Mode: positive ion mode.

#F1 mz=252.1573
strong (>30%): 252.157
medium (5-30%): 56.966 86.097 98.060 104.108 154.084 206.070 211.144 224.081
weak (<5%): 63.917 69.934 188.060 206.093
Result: Composition C12H23NNaO3+; not identified further. This ion alone may not settle the call. tR 3.4 min.

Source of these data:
Source: Bacillus subtilis
Run details: treatment: untreated control
Data set: ChemProp2-Xenobiotic Metabolism
